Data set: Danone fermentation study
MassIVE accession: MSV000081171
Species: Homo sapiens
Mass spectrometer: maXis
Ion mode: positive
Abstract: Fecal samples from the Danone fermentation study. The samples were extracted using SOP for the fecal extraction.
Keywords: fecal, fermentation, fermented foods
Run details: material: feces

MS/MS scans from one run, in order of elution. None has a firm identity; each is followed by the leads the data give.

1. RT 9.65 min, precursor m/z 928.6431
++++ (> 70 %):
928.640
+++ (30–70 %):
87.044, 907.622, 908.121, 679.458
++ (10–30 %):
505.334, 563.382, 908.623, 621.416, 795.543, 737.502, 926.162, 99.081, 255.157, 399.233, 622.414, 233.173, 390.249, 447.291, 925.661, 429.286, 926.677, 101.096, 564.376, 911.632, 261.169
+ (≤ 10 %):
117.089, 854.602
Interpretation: By mass alone: 101.096 C6H13O+, 99.081 C6H11O+, 87.044 C4H7O2+.

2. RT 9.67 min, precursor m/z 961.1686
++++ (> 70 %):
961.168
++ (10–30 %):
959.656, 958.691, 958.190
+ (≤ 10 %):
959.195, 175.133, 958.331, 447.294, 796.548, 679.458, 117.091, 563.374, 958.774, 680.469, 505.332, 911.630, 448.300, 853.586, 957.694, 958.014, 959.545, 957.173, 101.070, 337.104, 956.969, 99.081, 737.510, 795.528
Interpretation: By mass alone: 117.091 C6H13O2+, 99.081 C6H11O+.

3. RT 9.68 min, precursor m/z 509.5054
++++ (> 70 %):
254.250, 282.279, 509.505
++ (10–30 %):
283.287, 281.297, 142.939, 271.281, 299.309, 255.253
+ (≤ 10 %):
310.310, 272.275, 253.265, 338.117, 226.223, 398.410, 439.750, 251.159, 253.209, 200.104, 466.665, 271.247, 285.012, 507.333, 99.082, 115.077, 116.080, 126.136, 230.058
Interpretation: Ion formula C32H65N2O2+; adduct and structure open. A better scan would help confirm this.

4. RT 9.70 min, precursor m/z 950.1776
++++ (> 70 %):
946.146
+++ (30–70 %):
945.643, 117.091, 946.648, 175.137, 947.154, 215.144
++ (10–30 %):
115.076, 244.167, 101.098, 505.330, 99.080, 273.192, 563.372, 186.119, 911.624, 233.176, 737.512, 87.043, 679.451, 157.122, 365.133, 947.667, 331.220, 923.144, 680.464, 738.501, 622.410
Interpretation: By mass alone: 157.122 C9H17O2+, 117.091 C6H13O2+, 115.076 C6H11O2+, 99.080 C6H11O+.

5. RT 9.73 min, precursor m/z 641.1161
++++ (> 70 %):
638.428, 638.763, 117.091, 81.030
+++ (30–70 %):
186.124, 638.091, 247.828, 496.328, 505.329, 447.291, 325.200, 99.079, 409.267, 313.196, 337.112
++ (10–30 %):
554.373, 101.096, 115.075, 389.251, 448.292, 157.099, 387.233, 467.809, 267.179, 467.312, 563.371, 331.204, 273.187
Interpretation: Best ion formula, uncertain: C30H25O16+. A better scan would help confirm this. Some main peaks are unassigned, so the spectrum may be mixed.

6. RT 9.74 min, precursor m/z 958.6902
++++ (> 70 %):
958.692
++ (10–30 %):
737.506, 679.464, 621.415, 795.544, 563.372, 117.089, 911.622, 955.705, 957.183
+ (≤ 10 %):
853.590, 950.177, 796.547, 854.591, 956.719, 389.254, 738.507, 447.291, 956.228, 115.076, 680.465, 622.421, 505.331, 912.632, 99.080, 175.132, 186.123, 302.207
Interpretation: By mass alone: 115.076 C6H11O2+, 99.080 C6H11O+.

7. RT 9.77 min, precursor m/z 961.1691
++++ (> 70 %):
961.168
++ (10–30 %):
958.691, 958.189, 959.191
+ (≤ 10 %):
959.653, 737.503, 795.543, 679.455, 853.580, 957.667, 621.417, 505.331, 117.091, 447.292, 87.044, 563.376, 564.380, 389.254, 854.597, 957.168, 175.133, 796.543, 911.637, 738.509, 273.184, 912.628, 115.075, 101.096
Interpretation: By mass alone: 117.091 C6H13O2+, 87.044 C4H7O2+.

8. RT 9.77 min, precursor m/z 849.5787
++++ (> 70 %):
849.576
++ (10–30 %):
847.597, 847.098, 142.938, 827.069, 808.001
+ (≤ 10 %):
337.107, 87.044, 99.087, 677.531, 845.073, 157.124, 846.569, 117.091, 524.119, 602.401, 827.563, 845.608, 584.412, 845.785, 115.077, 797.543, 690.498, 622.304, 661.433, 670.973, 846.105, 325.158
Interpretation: By mass alone: 117.091 C6H13O2+, 87.044 C4H7O2+.

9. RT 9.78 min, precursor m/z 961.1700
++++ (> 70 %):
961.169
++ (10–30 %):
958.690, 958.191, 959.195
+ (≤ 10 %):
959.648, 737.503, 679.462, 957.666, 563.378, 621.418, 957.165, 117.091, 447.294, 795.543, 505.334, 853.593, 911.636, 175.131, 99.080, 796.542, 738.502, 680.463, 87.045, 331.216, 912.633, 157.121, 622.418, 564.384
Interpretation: By mass alone: 117.091 C6H13O2+, 99.080 C6H11O+.

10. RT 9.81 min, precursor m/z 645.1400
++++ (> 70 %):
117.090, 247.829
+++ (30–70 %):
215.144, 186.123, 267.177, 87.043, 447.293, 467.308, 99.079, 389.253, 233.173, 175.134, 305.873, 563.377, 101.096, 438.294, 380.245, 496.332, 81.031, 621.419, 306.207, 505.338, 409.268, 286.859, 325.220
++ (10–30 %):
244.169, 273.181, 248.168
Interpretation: By mass alone: 117.090 C6H13O2+, 101.096 C6H13O+, 87.043 C4H7O2+.

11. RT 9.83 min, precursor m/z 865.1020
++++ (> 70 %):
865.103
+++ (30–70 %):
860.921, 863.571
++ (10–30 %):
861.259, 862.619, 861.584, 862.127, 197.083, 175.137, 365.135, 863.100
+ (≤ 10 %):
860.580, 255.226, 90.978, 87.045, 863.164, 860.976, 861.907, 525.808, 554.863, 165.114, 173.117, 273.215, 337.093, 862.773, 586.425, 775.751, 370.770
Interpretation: By mass alone: 173.117 C9H17O3+, 165.114 C8H13N4+.

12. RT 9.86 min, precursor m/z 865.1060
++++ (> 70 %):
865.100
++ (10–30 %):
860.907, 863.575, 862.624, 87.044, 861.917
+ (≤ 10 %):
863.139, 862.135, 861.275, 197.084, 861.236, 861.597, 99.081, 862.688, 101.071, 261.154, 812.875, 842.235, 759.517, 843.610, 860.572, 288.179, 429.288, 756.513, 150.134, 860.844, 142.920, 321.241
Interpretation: By mass alone: 101.071 C4H9N2O+, 87.044 C4H7O2+.

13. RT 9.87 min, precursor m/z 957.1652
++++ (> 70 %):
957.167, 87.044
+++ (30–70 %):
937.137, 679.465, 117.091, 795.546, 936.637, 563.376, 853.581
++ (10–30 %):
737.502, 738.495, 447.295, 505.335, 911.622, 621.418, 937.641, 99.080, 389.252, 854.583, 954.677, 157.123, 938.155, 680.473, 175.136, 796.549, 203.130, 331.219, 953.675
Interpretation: By mass alone: 117.091 C6H13O2+, 87.044 C4H7O2+.

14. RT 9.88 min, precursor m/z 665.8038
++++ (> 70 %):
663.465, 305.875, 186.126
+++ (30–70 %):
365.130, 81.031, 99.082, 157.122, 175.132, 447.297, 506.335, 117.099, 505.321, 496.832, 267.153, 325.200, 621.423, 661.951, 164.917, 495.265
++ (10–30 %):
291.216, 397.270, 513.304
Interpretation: Reads as inorganic or metal-containing ion. A better scan would help confirm this.

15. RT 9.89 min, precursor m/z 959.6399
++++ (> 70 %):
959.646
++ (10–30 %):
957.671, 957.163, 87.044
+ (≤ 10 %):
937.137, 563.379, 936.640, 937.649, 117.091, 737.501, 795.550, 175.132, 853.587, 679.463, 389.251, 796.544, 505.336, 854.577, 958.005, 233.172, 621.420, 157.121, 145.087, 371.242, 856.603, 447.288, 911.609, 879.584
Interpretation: By mass alone: 117.091 C6H13O2+, 87.044 C4H7O2+.
